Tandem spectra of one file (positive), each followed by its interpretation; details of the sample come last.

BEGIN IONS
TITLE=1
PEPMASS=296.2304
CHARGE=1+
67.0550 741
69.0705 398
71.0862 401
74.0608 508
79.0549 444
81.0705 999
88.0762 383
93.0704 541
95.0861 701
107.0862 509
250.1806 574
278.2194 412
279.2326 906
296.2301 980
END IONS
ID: Composition C18H31O3+; not identified further. What was isolated is the M+1 isotope of that ion. (p = 0.94). tR 19.0 min.

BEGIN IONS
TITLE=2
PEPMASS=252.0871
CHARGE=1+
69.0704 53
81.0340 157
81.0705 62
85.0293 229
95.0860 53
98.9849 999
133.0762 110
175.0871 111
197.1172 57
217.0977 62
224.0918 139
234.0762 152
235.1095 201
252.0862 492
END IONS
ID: Best ion formula, uncertain: C12H14NO5+. Another ion of the same compound would help confirm this. Some main peaks are unassigned, so the spectrum may be mixed. tR 19.0 min.

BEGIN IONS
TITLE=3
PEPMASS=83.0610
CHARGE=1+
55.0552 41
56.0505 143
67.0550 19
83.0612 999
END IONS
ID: Best ion formula, uncertain: C4H7N2+. (p = 0.83). tR 19.4 min.
Candidates for C4H6N2 [M+H]+, with the chance of each: 9% Fomepizole, Cc1cn[nH]c1; 7% 4-methylimidazole, Cc1cnc[nH]1; 5% 1-Methylimidazole, Cn1ccnc1; 4% 2-Methylimidazole, Cc1ncc[nH]1; 75% other
Fragment ions: 56.0505 C3H6N+; 83.0612 C4H7N2+ precursor

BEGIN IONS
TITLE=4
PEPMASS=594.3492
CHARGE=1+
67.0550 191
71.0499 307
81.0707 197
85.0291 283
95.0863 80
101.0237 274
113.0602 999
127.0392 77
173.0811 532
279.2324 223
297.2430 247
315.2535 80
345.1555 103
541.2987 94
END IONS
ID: Best ion formula, uncertain: C28H52NO12+. (p = 0.78). tR 19.4 min.
Fragment ions: 67.0550 C5H7+; 71.0499 C4H7O+; 81.0707 C6H9+; 85.0291 C4H5O2+; 95.0863 C7H11+; 101.0237 C4H5O3+; 113.0602 C6H9O2+; 127.0392 C6H7O3+; 173.0811 C8H13O4+; 279.2324 C18H31O2+; 297.2430 C18H33O3+; 345.1555 C16H25O8+

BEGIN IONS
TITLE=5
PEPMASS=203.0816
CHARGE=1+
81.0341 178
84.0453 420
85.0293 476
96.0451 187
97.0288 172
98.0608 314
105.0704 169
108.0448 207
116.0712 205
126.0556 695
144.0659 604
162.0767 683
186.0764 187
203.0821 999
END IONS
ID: Low-mass fragments fit 126.0556 C6H8NO2+, 108.0448 C6H6NO+, 105.0704 C8H9+, 98.0608 C5H8NO+, 97.0288 C5H5O2+, 96.0451 C5H6NO+, 85.0293 C4H5O2+, 84.0453 C4H6NO+, 81.0341 C5H5O+. Commonly read as 84.0453 (glutamate or glutamine fragment), though other structures fit. tR 19.4 min.

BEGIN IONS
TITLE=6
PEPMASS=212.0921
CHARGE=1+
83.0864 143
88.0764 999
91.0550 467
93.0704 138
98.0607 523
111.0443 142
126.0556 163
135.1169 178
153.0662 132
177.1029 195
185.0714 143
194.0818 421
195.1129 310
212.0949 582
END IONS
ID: Losses from the precursor: H2O to 194.0818. Candidate ion formulas, none certain: C10H14NO4+ (score 0.91, explains 54%). Top candidate: [M+H]+ of C10H13NO4. Under C10H14NO4+: main product ions: 194.0818 C10H12NO3+, 126.0556 C6H8NO2+, 111.0443 C6H7O2+, 98.0607 C5H8NO+, 93.0704 C7H9+, 91.0550 C7H7+, 88.0764 C4H10NO+, 83.0864 C6H11+. tR 19.5 min.

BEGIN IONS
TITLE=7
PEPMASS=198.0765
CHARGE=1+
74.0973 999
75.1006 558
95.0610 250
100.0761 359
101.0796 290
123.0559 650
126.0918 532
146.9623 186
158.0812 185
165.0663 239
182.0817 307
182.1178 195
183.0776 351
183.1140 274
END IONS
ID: Likely formula C9H11NO4 ([M+H]+, ion C9H12NO4+). Some main peaks are unassigned, so the spectrum may be mixed. tR 19.7 min.

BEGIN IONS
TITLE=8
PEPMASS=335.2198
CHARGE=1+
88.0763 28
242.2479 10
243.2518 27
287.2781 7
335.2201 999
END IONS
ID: Composition C18H32NaO4+; not identified further. Another ion of the same compound would help confirm this. tR 19.8 min.

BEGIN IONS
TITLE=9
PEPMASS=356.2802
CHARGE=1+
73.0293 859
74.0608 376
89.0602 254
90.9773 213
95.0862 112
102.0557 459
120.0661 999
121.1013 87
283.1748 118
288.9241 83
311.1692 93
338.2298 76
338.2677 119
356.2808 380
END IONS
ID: Probably FA 17:1 amide of serine, C20H37NO4, as [M+H]+. (p = 0.72). tR 19.8 min.
Fragment ions: 73.0293 C3H5O2+; 74.0608 C3H8NO+; 95.0862 C7H11+; 102.0557 C4H8NO2+; 120.0661 C4H10NO3+; 121.1013 C9H13+; 356.2808 C20H38NO4+ precursor

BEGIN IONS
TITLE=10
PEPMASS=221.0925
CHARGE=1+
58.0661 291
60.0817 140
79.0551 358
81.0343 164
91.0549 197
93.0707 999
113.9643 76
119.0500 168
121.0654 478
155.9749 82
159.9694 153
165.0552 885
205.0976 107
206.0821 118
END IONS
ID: Best ion formula, uncertain: C11H13N2O3+. (p = 0.65). tR 19.9 min.
Fragment ions: 58.0661 C3H8N+; 79.0551 C6H7+; 81.0343 C5H5O+; 91.0549 C7H7+; 93.0707 C7H9+; 119.0500 C8H7O+; 121.0654 C8H9O+; 165.0552 C9H9O3+

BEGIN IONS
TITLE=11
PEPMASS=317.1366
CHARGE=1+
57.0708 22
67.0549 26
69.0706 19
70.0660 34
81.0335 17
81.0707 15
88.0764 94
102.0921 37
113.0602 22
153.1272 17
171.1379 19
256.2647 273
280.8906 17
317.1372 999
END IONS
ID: Low-mass fragments fit 113.0602 C6H9O2+, 102.0921 C5H12NO+, 88.0764 C4H10NO+, 81.0707 C6H9+, 81.0335 C5H5O+, 69.0706 C5H9+, 67.0549 C5H7+. tR 20.3 min.

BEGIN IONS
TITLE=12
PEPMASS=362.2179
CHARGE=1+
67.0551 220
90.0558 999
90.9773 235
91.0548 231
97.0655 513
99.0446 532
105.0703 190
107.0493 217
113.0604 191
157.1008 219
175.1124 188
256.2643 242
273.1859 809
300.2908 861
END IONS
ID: Best ion formula, uncertain: C17H32NO7+. This spectrum alone may not be enough to confirm it. (p = 0.65). tR 20.7 min.
Fragment ions: 67.0551 C5H7+; 91.0548 C7H7+; 97.0655 C6H9O+; 99.0446 C5H7O2+; 105.0703 C8H9+; 107.0493 C7H7O+; 113.0604 C6H9O2+; 175.1124 C12H15O+

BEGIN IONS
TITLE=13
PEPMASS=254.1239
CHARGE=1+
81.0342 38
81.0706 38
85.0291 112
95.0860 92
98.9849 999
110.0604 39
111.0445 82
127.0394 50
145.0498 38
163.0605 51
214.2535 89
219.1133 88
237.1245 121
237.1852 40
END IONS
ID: No annotation. tR 20.9 min.

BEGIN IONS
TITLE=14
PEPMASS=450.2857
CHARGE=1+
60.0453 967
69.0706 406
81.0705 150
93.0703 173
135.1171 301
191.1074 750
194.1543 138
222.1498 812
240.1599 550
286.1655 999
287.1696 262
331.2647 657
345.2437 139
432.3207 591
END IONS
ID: Likely formula C25H39NO6 ([M+H]+, ion C25H40NO6+). (p = 0.75). tR 20.9 min.
Fragment ions: 60.0453 C2H6NO+; 69.0706 C5H9+; 81.0705 C6H9+; 93.0703 C7H9+; 135.1171 C10H15+; 191.1074 C12H15O2+; 194.1543 C12H20NO+; 222.1498 C13H20NO2+; 240.1599 C13H22NO3+; 286.1655 C14H24NO5+; 331.2647 C22H35O2+; 345.2437 C22H33O3+

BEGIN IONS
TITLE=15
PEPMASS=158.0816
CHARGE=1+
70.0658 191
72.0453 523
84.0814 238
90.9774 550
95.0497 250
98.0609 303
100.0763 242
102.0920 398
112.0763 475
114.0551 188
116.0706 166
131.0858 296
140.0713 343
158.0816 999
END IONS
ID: Likely formula C7H11NO3 ([M+H]+, ion C7H12NO3+). (p = 0.71). tR 21.2 min.
Fragment ions: 70.0658 C4H8N+; 72.0453 C3H6NO+; 84.0814 C5H10N+; 95.0497 C6H7O+; 98.0609 C5H8NO+; 100.0763 C5H10NO+; 102.0920 C5H12NO+; 112.0763 C6H10NO+; 114.0551 C5H8NO2+; 116.0706 C5H10NO2+; 140.0713 C7H10NO2+; 158.0816 C7H12NO3+ precursor

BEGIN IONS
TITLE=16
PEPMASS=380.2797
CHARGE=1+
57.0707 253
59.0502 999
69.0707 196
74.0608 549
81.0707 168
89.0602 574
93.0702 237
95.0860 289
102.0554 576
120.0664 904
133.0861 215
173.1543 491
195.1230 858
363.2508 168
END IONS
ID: Low-mass fragments fit 173.1543 C10H21O2+, 133.0861 C6H13O3+, 120.0664 C4H10NO3+, 102.0554 C4H8NO2+, 95.0860 C7H11+, 93.0702 C7H9+, 89.0602 C4H9O2+, 81.0707 C6H9+, 74.0608 C3H8NO+. Commonly read as 133.0861 (polyethylene glycol unit), 89.0602 (polyethylene glycol unit), though other structures fit. tR 22.2 min.

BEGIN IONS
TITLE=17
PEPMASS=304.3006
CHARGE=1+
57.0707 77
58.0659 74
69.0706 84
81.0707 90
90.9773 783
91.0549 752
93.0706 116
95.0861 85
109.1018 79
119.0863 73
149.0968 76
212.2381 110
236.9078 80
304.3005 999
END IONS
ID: [M]+ of C21H38N; probably Benzododecinium, CCCCCCCCCCCC[N+](C)(C)Cc1ccccc1 or a near isomer. (p = 0.83). tR 22.2 min.
Candidates for C21H38N [M]+, with the chance of each: 83% Benzododecinium, CCCCCCCCCCCC[N+](C)(C)Cc1ccccc1; 17% other
Fragment ions: 57.0707 C4H9+; 58.0659 C3H8N+; 69.0706 C5H9+; 81.0707 C6H9+; 91.0549 C7H7+; 93.0706 C7H9+; 95.0861 C7H11+; 109.1018 C8H13+; 119.0863 C9H11+; 212.2381 C14H30N+; 304.3005 C21H38N+ precursor

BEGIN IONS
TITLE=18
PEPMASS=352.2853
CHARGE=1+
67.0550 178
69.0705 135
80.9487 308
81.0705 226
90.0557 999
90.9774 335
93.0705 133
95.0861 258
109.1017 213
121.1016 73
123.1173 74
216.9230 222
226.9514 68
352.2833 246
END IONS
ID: A weak lead: FA 18:2 amide of alanine, C21H37NO3, [M+H]+. (p = 0.64). tR 22.4 min.
Fragment ions: 67.0550 C5H7+; 69.0705 C5H9+; 81.0705 C6H9+; 90.0557 C3H8NO2+; 93.0705 C7H9+; 95.0861 C7H11+; 109.1017 C8H13+; 121.1016 C9H13+; 123.1173 C9H15+; 352.2833 C21H38NO3+ precursor

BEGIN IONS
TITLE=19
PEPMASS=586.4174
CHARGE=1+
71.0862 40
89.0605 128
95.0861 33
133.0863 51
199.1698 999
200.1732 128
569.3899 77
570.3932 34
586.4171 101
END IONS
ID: Likely CCCCCCCCCC(=O)OCCOCCOCCOCCOCCOCCOCCOCCOCCO (C28H56O11, [M+NH4]+). (p = 0.71). tR 22.4 min.
Candidates for C28H56O11 [M+NH4]+, with the chance of each: 71% CCCCCCCCCC(=O)OCCOCCOCCOCCOCCOCCOCCOCCOCCO; 29% other
Fragment ions: 89.0605 C4H9O2+; 133.0863 C6H13O3+; 199.1698 C12H23O2+; 586.4171 C28H60NO11+ precursor

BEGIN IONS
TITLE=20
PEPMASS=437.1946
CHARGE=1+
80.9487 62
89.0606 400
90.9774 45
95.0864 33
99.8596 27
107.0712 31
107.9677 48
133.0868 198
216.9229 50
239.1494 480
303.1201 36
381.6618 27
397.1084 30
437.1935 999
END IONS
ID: Best ion formula, uncertain: C24H30NaO6+. This spectrum alone may not be enough to confirm it. (p = 0.55). tR 22.4 min.
Candidates for C24H30O6 [M+Na]+, with the chance of each: 11% Dimethyldibenzylidene sorbitol, Cc1ccc(C2OC3COC(c4ccc(C)c(C)c4)OC3C(C(O)CO)O2)cc1C; 89% other
Fragment ions: 95.0864 C7H11+; 107.0712 C4H11O3+; 239.1494 C10H23O6+; 437.1935 C24H30NaO6+ precursor

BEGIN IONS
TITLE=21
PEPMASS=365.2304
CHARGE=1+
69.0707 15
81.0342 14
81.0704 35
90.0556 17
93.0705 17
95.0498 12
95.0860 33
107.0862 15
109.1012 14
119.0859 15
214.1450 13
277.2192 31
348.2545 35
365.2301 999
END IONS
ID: Likely formula C19H34O5 ([M+Na]+, ion C19H34NaO5+). (p = 0.78). tR 22.5 min.
Fragment ions: 69.0707 C5H9+; 81.0342 C5H5O+; 81.0704 C6H9+; 93.0705 C7H9+; 95.0498 C6H7O+; 95.0860 C7H11+; 107.0862 C8H11+; 109.1012 C8H13+; 119.0859 C9H11+; 365.2301 C19H34NaO5+ precursor

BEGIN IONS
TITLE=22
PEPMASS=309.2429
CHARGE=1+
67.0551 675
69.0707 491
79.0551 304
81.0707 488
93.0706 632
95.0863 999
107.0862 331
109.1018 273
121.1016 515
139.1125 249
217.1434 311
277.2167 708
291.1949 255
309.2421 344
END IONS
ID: A weak lead: FA 18:3;O methyl ester, C19H32O3, [M+H]+. (p = 0.61). tR 22.7 min.
Fragment ions: 67.0551 C5H7+; 69.0707 C5H9+; 79.0551 C6H7+; 81.0707 C6H9+; 93.0706 C7H9+; 95.0863 C7H11+; 107.0862 C8H11+; 109.1018 C8H13+; 121.1016 C9H13+; 139.1125 C9H15O+; 277.2167 C18H29O2+; 309.2421 C19H33O3+ precursor

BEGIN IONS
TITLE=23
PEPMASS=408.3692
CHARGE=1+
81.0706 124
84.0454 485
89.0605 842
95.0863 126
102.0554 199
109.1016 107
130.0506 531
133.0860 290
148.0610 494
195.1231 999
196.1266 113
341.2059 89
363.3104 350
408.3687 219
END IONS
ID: Best ion formula, uncertain: C22H50NO5+. Another ion of the same compound would help confirm this. (p = 0.77). tR 22.7 min.
Fragment ions: 81.0706 C6H9+; 84.0454 C4H6NO+; 95.0863 C7H11+; 102.0554 C4H8NO2+; 109.1016 C8H13+; 195.1231 C8H19O5+; 408.3687 C22H50NO5+ precursor

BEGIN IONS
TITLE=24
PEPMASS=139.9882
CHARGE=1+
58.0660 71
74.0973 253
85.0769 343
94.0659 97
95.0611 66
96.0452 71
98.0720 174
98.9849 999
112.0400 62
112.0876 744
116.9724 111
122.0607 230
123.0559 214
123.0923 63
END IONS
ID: Unknown. tR 22.8 min.

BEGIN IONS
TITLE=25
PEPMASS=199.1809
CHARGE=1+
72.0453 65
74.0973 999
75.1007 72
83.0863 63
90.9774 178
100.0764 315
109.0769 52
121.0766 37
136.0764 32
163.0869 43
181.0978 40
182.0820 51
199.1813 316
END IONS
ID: Likely formula C11H22N2O ([M+H]+, ion C11H23N2O+). A better scan would help confirm this. (p = 0.91). tR 22.8 min.
Candidates for C11H22N2O [M+H]+, with the chance of each: 15% 3-cyclohexyl-1,1-diethylurea, CCN(CC)C(=O)NC1CCCCC1; 5% 3-(cyclopentylmethyl)-1,1-diethylurea, CCN(CC)C(=O)NCC1CCCC1; 80% other
Fragment ions: 72.0453 C3H6NO+; 74.0973 C4H12N+; 83.0863 C6H11+; 100.0764 C5H10NO+; 109.0769 C6H9N2+; 199.1813 C11H23N2O+ precursor

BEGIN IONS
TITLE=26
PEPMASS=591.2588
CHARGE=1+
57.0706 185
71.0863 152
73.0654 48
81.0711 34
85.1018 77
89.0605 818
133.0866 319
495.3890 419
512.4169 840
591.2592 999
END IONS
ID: Low-mass fragments fit 133.0866 C6H13O3+, 89.0605 C4H9O2+, 85.1018 C6H13+, 73.0654 C4H9O+, 71.0863 C5H11+, 57.0706 C4H9+. Commonly read as 133.0866 (polyethylene glycol unit), 89.0605 (polyethylene glycol unit), though other structures fit. tR 22.9 min.

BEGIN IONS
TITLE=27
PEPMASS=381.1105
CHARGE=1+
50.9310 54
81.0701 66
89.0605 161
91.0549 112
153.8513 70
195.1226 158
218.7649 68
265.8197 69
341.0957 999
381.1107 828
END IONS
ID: Best ion formula, uncertain: C20H22KO5+. Another ion of the same compound would help confirm this. tR 23.1 min.

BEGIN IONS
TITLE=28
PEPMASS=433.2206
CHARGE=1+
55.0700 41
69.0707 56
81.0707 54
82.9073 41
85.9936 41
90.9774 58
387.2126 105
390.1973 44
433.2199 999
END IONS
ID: Best ion formula, uncertain: C22H34NaO7+. A better scan would help confirm this. tR 23.2 min.

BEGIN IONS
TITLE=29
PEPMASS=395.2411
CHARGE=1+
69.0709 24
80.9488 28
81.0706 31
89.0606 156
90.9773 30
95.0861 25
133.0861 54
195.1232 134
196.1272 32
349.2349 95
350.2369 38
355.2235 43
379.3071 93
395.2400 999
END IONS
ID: Low-mass fragments fit 133.0861 C6H13O3+, 95.0861 C7H11+, 89.0606 C4H9O2+, 81.0706 C6H9+. Commonly read as 133.0861 (polyethylene glycol unit), 89.0606 (polyethylene glycol unit), though other structures fit. tR 23.2 min.

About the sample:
Organism: Cyrtopodium glutiniferum
Mass spectrometer: Q Exactive Plus
Study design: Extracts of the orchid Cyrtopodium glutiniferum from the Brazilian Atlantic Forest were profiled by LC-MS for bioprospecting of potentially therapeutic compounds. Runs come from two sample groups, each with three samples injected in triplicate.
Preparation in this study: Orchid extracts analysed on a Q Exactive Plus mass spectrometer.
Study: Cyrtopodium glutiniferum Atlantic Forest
